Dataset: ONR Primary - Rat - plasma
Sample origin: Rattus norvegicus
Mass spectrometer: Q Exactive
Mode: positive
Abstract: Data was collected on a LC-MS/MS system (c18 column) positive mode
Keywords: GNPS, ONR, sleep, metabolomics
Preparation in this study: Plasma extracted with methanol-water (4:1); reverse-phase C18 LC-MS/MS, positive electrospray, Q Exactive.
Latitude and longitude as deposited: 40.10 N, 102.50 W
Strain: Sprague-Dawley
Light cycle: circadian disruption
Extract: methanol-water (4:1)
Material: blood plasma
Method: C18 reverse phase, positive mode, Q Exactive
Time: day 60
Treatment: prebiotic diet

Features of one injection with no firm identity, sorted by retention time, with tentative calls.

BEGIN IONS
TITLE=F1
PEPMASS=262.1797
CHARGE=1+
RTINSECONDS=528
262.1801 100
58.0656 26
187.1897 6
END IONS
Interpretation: Composition C16H24NO2+; not identified further. This scan alone may not settle the call. Estimated probability 0.93.
Candidates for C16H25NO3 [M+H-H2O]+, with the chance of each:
Axomadol, COc1cccc(C2(O)CC(O)CCC2CN(C)C)c1: 30%
none of these: 70%
Annotated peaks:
58.0656 C3H8N+
262.1801 C16H24NO2+ (precursor)

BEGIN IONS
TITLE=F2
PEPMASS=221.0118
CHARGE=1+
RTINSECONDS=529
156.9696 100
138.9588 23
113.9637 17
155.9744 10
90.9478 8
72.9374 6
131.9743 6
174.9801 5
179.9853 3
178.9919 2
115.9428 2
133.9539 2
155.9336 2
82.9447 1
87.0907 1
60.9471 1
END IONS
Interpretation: Reads as inorganic or metal-containing ion. Estimated probability 0.80.

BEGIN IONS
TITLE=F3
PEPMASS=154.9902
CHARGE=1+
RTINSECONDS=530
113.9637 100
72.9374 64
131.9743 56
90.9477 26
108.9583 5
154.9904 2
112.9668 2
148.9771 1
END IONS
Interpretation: Reads as inorganic or metal-containing ion. Estimated probability 0.80.

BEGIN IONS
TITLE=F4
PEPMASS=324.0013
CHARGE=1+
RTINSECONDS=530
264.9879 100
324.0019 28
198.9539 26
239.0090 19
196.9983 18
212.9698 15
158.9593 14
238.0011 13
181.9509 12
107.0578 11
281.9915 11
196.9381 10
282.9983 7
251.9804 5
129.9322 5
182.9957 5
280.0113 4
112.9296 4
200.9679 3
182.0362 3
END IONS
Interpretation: Tentative formulas, best first: C9H10NO10S+ (score 0.20, explains 88%). Precursor loses C2H2O to 281.9915, C3H2O3 to 238.0011.

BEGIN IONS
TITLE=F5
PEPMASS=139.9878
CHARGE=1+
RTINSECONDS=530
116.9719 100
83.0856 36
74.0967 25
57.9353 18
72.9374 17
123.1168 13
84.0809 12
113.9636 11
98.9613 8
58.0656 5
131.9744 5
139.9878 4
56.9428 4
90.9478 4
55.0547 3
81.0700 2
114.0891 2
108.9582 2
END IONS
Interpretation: Reads as inorganic or metal-containing ion. This scan alone may not settle the call. Estimated probability 0.78.

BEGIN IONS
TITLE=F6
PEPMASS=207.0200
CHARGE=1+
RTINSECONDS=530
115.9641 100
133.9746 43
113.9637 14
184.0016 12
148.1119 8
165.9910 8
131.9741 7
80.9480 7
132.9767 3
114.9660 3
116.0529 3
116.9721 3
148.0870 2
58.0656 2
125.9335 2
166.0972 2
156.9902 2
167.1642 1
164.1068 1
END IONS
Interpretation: Reads as inorganic or metal-containing ion. This scan alone may not settle the call. Estimated probability 0.78.

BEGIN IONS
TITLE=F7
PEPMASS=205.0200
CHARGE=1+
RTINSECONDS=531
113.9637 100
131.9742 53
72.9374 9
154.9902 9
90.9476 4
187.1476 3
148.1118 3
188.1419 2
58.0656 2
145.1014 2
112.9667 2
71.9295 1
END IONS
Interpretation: Reads as inorganic or metal-containing ion. Estimated probability 0.80.

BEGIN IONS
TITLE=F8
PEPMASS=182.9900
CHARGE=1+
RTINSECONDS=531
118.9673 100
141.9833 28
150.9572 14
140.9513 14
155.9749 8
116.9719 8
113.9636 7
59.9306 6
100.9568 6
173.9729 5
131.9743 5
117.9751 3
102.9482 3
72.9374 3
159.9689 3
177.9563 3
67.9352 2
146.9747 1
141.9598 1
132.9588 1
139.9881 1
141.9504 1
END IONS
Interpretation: Reads as inorganic or metal-containing ion. Estimated probability 0.80.

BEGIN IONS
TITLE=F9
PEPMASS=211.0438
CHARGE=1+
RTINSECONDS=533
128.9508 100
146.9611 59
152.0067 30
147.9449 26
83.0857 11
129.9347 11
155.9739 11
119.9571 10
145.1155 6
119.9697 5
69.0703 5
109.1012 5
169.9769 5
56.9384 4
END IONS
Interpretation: Reads as inorganic or metal-containing ion. Estimated probability 0.80.

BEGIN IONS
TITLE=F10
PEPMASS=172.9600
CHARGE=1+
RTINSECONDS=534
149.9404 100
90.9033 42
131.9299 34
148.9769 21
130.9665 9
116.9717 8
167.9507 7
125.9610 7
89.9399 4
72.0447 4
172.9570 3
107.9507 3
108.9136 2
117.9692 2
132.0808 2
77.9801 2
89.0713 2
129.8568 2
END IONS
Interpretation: Reads as inorganic or metal-containing ion. Estimated probability 0.80.

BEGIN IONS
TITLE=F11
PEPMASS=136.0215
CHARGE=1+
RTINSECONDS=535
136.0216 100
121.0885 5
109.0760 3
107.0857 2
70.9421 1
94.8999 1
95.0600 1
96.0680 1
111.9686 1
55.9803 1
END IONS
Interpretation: No confident match or formula.

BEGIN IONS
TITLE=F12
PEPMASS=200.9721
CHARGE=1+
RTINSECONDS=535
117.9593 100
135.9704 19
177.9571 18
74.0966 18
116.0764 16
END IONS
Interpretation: Reads as inorganic or metal-containing ion. Estimated probability 0.80.

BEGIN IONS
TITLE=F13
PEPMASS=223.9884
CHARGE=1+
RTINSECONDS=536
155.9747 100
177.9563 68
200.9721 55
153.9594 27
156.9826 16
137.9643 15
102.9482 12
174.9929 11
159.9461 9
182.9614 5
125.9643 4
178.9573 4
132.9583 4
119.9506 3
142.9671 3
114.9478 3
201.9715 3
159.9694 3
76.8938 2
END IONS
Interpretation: Reads as inorganic or metal-containing ion. Estimated probability 0.80.

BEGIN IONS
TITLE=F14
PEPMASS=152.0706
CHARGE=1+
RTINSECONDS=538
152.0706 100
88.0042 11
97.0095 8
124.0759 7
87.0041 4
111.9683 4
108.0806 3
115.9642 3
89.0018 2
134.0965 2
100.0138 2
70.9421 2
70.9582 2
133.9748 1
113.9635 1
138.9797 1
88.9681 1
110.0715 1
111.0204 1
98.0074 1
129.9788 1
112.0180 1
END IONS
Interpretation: Tentative composition C8H10NO2+.

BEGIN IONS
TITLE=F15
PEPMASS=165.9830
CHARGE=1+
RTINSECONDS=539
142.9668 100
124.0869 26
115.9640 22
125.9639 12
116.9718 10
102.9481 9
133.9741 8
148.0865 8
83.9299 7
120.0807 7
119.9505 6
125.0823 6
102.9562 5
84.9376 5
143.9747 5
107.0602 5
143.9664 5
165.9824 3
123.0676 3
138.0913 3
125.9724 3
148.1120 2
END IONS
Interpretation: Reads as inorganic or metal-containing ion. This scan alone may not settle the call. Estimated probability 0.78.

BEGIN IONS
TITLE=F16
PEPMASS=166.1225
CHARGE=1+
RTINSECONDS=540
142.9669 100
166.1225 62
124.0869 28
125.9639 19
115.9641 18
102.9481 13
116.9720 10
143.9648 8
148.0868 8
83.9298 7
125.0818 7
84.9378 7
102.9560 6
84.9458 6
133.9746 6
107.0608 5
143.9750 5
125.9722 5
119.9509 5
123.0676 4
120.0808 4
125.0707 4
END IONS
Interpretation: Tentative composition C10H16NO+. The call may need more than this one scan. Some main peaks are unassigned, so the spectrum may be mixed.

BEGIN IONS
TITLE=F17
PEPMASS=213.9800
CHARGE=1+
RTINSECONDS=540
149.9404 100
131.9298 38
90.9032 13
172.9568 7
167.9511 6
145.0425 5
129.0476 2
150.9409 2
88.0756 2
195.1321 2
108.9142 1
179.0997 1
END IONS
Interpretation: Reads as inorganic or metal-containing ion. Estimated probability 0.80.

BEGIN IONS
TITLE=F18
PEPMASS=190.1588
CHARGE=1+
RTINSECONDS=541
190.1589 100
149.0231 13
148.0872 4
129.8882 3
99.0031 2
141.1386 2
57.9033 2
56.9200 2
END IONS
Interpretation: No annotation.

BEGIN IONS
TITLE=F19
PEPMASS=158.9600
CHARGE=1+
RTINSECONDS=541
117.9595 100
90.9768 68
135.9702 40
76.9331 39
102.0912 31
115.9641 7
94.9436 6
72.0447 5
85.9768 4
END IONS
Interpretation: Reads as inorganic or metal-containing ion. Estimated probability 0.80.

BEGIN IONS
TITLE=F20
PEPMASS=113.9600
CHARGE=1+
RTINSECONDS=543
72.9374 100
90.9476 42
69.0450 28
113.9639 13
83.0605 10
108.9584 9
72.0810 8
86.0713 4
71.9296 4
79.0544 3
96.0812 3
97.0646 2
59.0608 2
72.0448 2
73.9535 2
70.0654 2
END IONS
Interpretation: Reads as inorganic or metal-containing ion. This scan alone may not settle the call. Estimated probability 0.77.

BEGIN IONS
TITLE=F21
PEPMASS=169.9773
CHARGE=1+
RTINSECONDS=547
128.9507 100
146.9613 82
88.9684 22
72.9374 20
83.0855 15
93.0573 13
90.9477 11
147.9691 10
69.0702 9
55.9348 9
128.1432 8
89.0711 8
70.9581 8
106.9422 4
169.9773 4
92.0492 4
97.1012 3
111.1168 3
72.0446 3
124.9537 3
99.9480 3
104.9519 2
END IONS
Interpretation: Reads as inorganic or metal-containing ion. Estimated probability 0.80.

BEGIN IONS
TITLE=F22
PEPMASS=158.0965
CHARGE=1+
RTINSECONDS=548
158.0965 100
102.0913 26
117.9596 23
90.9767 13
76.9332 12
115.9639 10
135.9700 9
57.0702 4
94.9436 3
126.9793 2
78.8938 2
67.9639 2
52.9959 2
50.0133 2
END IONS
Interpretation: Reads as inorganic or metal-containing ion. Estimated probability 0.80.
